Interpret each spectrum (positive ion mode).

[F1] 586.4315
TRACE: m/z 81.0702 [C6H9+]	93.0700 [C7H9+]	110.1057	119.0858 [C9H11+]	121.0647 [C8H9O+]	121.1012 [C9H13+]	133.1012 [C10H13+]	137.0598 [C8H9O2+]	145.1014 [C11H13+]	147.0459	149.0617	151.0407	183.0653 [C9H11O4+]	194.0839	195.0681	205.1586 [C14H21O+]	212.0916 [C10H14NO4+]	262.1325	269.1420	285.1329 [C14H21O6+]	447.3565
MINOR: m/z 165.0548 [C9H9O3+]	212.0638	213.0762 [C10H13O5+]	267.1227 [C14H19O5+]
MAJOR: m/z 109.1013 [C8H13+]	193.0495 [C10H9O4+]
DOMINANT: m/z 211.0602 [C10H11O5+]
ID: C32H60NO8+; most likely C32H56O8 as [M+NH4]+. No structure assigned. It comes off at 368 s.

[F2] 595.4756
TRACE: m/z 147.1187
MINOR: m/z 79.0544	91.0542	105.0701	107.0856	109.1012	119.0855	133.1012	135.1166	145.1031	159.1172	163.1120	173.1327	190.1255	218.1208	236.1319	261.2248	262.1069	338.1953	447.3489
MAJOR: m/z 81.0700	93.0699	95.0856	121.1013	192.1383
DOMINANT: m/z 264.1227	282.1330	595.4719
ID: Low-mass fragments fit 173.1327 C13H17+, 159.1172 C12H15+, 135.1166 C10H15+, 133.1012 C10H13+, 121.1013 C9H13+, 119.0855 C9H11+, 109.1012 C8H13+, 107.0856 C8H11+, 105.0701 C8H9+, 95.0856 C7H11+, 93.0699 C7H9+, 91.0542 C7H7+, 81.0700 C6H9+, 79.0544 C6H7+. It comes off at 372 s.

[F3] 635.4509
TRACE: m/z 117.0336	146.0318
MINOR: m/z 145.0285 [C9H5O2+]	178.0581
DOMINANT: m/z 177.0547 [C10H9O3+]
ID: [M+H]+ of C37H62O8; a weak lead is COc1cc(C=CC(=O)OCCCCCCCCCCCCCCCCCCCCCCCC(=O)OCC(O)CO)ccc1O or something close to it. It comes off at 367 s.
Candidates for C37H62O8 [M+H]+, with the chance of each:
0.24 COc1cc(C=CC(=O)OCCCCCCCCCCCCCCCCCCCCCCCC(=O)OCC(O)CO)ccc1O
0.03 COc1cc(C=CC(=O)OCC(O)COC(=O)CCCCCCCCCCCCCCCCCCCCCCCO)ccc1O (in silico)
0.73 something else

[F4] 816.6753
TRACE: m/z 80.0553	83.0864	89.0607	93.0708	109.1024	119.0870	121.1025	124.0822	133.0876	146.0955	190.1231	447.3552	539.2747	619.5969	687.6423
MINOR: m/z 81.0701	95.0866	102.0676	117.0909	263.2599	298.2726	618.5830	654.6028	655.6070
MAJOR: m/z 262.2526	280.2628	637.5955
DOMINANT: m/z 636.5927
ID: Low-mass fragments fit 95.0866 C7H11+, 93.0708 C7H9+, 89.0607 C4H9O2+, 83.0864 C6H11+, 81.0701 C6H9+. It comes off at 376 s.

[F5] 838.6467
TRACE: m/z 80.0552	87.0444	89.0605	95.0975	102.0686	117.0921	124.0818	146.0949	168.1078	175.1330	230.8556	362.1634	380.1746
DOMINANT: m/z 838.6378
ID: Low-mass fragments fit 89.0605 C4H9O2+, 87.0444 C4H7O2+. It comes off at 376 s.

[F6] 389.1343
TRACE: m/z 89.0603 [C4H9O2+]	133.0881	167.0350 [C8H7O4+]	185.1360	227.0849 [C18H11+]	241.1024	291.2487	311.8276	339.0997 [C18H15N2O5+ (CH6O2 lost)]
MINOR: m/z 255.1164	283.1122	330.1217 [C17H18N2O5+•]	358.1165 [C18H18N2O6+•]
MAJOR: m/z 311.1018 [C17H15N2O4+ (C2H6O3 lost)]	357.1083 [C18H17N2O6+ (CH4O lost)]
DOMINANT: m/z 149.0234 [C8H5O3+]	329.1129 [C17H17N2O5+ (C2H4O2 lost)]
ID: Ion formula probably C19H21N2O7+. It comes off at 366 s.

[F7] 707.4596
TRACE: m/z 107.0862 [C8H11+]	117.0919	121.1028	383.1474	398.1123	451.2267	496.2773	552.3392	608.4073	663.4667	664.4668
MINOR: m/z 81.0709 [C6H9+]	93.0701 [C7H9+]	95.0855 [C7H11+]	109.1025	308.1483	429.1266	439.2038	495.2678	551.3246	573.4890	574.4902	597.4842 [C37H66NaO4+]	607.3873	707.4640 [precursor]
MAJOR: m/z 596.4732
DOMINANT: m/z 134.9818 [CH5NaO4P+]	595.4703
ID: Ion formula probably C38H69NaO8P+. A better scan would help confirm this. It comes off at 368 s.
Candidates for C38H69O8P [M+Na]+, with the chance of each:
0.11 CCC=CCC=CCC=CCCCCCCCC(=O)OC(COC(=O)CCCCCCCCCCCCCCC)COP(=O)(O)OC
0.04 CCCC=CCC=CCCCCCCCC(=O)OC(COC(=O)CCCCCCCC=CCCCCCCCC)COP(=O)(O)OC
0.04 CCC=CCC=CCC=CCCCCCCCCCC(=O)OC(COC(=O)CCCCCCCCCCCCC)COP(=O)(O)OC
0.81 something else

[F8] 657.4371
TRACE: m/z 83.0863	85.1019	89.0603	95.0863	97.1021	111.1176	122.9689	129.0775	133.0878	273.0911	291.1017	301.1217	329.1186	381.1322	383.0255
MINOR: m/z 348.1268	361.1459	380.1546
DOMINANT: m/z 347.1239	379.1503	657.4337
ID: Ion formula probably C37H62NaO8+. Another ion of the same compound would help confirm this. It comes off at 369 s.

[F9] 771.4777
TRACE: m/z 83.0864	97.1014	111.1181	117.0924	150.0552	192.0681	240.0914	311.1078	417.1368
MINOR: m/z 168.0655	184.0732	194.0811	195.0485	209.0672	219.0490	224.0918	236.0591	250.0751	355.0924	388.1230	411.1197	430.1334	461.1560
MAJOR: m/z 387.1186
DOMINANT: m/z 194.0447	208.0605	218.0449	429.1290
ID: Low-mass fragments fit 97.1014 C7H13+, 83.0864 C6H11+. It comes off at 373 s.

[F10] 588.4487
TRACE: m/z 81.0708	95.0864	121.0650 [C8H9O+]	123.0817	139.0755 [C8H11O2+]	149.0618	167.0706 [C9H11O3+]	169.0881	177.0549 [C10H9O3+]	185.0810 [C9H13O4+]	193.0499	211.0604 [C10H11O5+]	212.0634	213.0474	270.1450	275.2045	287.1486 [C14H23O6+]	325.2073	399.2807	447.3537
MINOR: m/z 195.0654 [C10H11O4+]	214.0793	269.1382 [C14H21O5+]
DOMINANT: m/z 213.0760 [C10H13O5+]
ID: C32H62NO8+; most likely C32H58O8 as [M+NH4]+. No structure assigned. It comes off at 367 s.
Candidates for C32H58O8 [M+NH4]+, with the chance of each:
0.27 tris(2-ethylhexyl) 2-acetyloxypropane-1,2,3-tricarboxylate, CCCCC(CC)COC(=O)CC(CC(=O)OCC(CC)CCCC)(OC(C)=O)C(=O)OCC(CC)CCCC
0.73 something else

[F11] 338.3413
TRACE: m/z 125.1326 [C9H17+]	177.1638 [C13H21+]
MINOR: m/z 85.1013 [C6H13+]	93.0700 [C7H9+]	97.0648 [C6H9O+]	100.0757 [C5H10NO+]	107.0855 [C8H11+]	109.1012 [C8H13+]	111.0805 [C7H11O+]	114.0914 [C6H12NO+]	121.1012 [C9H13+]	123.1168 [C9H15+]	125.0962 [C8H13O+]	128.1069 [C7H14NO+]	139.1119 [C9H15O+]	149.1326 [C11H17+]	163.1482 [C12H19+]	304.3072	322.3190
MAJOR: m/z 81.0700 [C6H9+]	83.0857 [C6H11+]	95.0855 [C7H11+]	97.1012 [C7H13+]	111.1168 [C8H15+]	135.1168 [C10H15+]	303.3039 [C22H39+ (H2O + NH3 lost)]	321.3149 [C22H41O+ (NH3 lost)]
DOMINANT: m/z 338.3414 [precursor]
ID: C22H44NO+; most likely C22H43NO as [M+H]+. No structure assigned. Likely class: Fatty Acyls. It comes off at 371 s.

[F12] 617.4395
TRACE: m/z 79.0551	81.0701 [C6H9+]	83.0865	91.0552	93.0699 [C7H9+]	95.0501	95.0855 [C7H11+]	97.1023	105.0709	107.0868	109.0660	109.1012 [C8H13+]	117.0348	119.0856	121.1012	125.0974	133.1028	135.0821	145.1028	147.1185	193.1252	213.0796	273.1886	305.2099 [C19H29O3+]	447.3554
MINOR: m/z 145.0284 [C9H5O2+]	178.0581
DOMINANT: m/z 177.0547 [C10H9O3+]
ID: Ion formula probably C37H61O7+. It comes off at 365 s.
Candidates, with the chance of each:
0.20 COc1cc(C=CC(=O)OCC2COC(=O)CCCCCCCCCCCCCCCCCCCCCCCO2)ccc1O as [M+H]+
0.06 COc1cc(C=CC(=O)OCCCCCCCCCCCCCCCCCCCCCCCC(=O)OCC(O)CO)ccc1O as [M+H-H2O]+
0.74 something else

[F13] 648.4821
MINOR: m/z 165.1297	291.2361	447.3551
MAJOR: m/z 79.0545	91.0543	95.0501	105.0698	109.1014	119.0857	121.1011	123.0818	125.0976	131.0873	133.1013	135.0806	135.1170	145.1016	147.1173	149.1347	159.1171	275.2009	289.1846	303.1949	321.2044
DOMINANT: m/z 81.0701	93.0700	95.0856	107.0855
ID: Formula candidates: C38H66NO7+ (96% of fragment height). Low-mass fragments fit 159.1171 C12H15+, 147.1173 C11H15+, 145.1016 C11H13+, 135.1170 C10H15+, 133.1013 C10H13+, 121.1011 C9H13+, 119.0857 C9H11+, 109.1014 C8H13+, 107.0855 C8H11+, 105.0698 C8H9+, 95.0856 C7H11+, 95.0501 C6H7O+, 93.0700 C7H9+, 91.0543 C7H7+, 81.0701 C6H9+, 79.0545 C6H7+. It comes off at 365 s.

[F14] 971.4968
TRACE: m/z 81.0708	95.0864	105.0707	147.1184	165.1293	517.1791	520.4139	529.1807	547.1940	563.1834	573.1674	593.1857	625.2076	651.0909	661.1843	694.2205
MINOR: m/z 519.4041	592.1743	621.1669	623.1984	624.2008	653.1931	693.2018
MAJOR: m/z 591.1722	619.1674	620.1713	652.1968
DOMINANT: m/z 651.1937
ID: Low-mass fragments fit 95.0864 C7H11+, 81.0708 C6H9+. It comes off at 369 s.

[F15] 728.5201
TRACE: m/z 79.0544 [C6H7+]	83.0856 [C6H11+]	91.0542 [C7H7+]	97.1012 [C7H13+]	105.0700 [C8H9+]	107.0856 [C8H11+]	113.0009	119.0854 [C9H11+]	133.1012 [C10H13+]	135.1170 [C10H15+]	137.1328 [C10H17+]	147.1167 [C11H15+]	149.1325 [C11H17+]	161.1325 [C12H17+]	263.2365 [C18H31O+]	337.2791	447.3459 [C28H47O4+]	601.5117
MINOR: m/z 93.0699 [C7H9+]	109.1012 [C8H13+]	121.1011 [C9H13+]	123.1168 [C9H15+]	169.0261 [C4H10O5P+]	573.4872 [C37H65O4+]
MAJOR: m/z 81.0700 [C6H9+]	95.0855 [C7H11+]	600.5067
DOMINANT: m/z 599.5031 [C39H67O4+]
ID: [M+NH4]+ of C40H71O8P; probably CCCCCC=CCC=CCCCCCCCC(=O)OCC(COP(=O)(O)OC)OC(=O)CCCCCCCC=CCC=CCCCCC or a near isomer. It comes off at 372 s.
Candidates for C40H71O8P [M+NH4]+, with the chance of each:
0.72 CCCCCC=CCC=CCCCCCCCC(=O)OCC(COP(=O)(O)OC)OC(=O)CCCCCCCC=CCC=CCCCCC
0.03 CCC=CCC=CCC=CCCCCCCCCCC(=O)OC(COC(=O)CCCCCCCC=CCCCCCC)COP(=O)(O)OC
0.25 something else

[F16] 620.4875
MINOR: m/z 79.0545 [C6H7+]	83.0856 [C6H11+]	93.0700 [C7H9+]	95.0857 [C7H11+]	107.0855 [C8H11+]	109.1012 [C8H13+]	111.0440 [C6H7O2+]	121.1010 [C9H13+]	131.0857 [C10H11+]	135.0804 [C9H11O+]	145.1013 [C11H13+]	147.0806 [C10H11O+]	153.0911 [C9H13O2+]	163.1119 [C11H15O+]	191.1062 [C12H15O2+]	274.1878	292.1982	306.2134	491.3737 [C28H52NaO5+]
MAJOR: m/z 97.1013 [C7H13+]	119.0856 [C9H11+]	125.0961 [C8H13O+]	203.1278 [C10H19O4+]	227.1279 [C12H19O4+]	273.1845 [C18H25O2+]
DOMINANT: m/z 81.0700 [C6H9+]	291.1951	305.2105
ID: Ion formula probably C35H67NNaO6+. Another ion of the same compound would help confirm this. It comes off at 370 s.

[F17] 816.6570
TRACE: m/z 83.0857 [C6H11+]	91.0543 [C7H7+]	93.0699 [C7H9+]	97.1013 [C7H13+]	107.0858 [C8H11+]	109.1012 [C8H13+]	119.0871	121.1013 [C9H13+]	133.1013 [C10H13+]	245.2304	250.2572	263.2393	356.3529 [C22H46NO2+]	539.2637	619.5872	638.5992
MINOR: m/z 81.0701 [C6H9+]	95.0857 [C7H11+]	263.2607	281.2671	298.2735 [C18H36NO2+]	618.5823 [C40H76NO3+]	654.6033 [C40H80NO5+]	655.6066 [C44H79O3+]
MAJOR: m/z 262.2528 [C18H32N+]	280.2632 [C18H34NO+]	637.5963
DOMINANT: m/z 636.5933 [C40H78NO4+]
ID: C46H90NO10+; most likely C46H89NO10 as [M+H]+. No structure assigned. It comes off at 366 s.

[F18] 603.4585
TRACE: m/z 79.0548	91.0550	95.0498	105.0708	107.0865 [C8H11+]	109.0659	119.0865 [C9H11+]	121.1018 [C9H13+]	123.1180	133.1018	145.1022	147.1179	159.1187	165.1142	165.1292	329.2136	357.0575	491.3835
MINOR: m/z 81.0706 [C6H9+]	95.0864 [C7H11+]	109.1011 [C8H13+]	348.2231
DOMINANT: m/z 347.2194 [C19H32NaO4+]	603.4587 [precursor]
ID: C35H64NaO6+; most likely C35H64O6 as [M+Na]+. No structure assigned. It comes off at 374 s.

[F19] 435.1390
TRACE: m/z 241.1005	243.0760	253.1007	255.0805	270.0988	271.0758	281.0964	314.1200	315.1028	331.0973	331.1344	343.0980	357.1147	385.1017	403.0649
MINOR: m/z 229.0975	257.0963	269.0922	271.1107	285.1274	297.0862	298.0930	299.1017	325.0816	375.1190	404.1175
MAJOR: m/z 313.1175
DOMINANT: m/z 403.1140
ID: Losses from the precursor: CH4O to 403.1140, C2H4O2 to 375.1190. It comes off at 368 s.

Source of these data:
Species: Zea mays with Bacillus subtilis
Acquired on: Q-Exactive
Study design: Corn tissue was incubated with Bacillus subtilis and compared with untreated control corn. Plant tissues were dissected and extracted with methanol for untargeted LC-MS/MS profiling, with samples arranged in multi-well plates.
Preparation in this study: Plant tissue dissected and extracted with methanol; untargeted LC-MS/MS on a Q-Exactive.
Material: corn plant tissue
Treatment: Bacillus subtilis inoculation
Extract: methanol
Project: Corn-Bacillus Interaction V
Tags: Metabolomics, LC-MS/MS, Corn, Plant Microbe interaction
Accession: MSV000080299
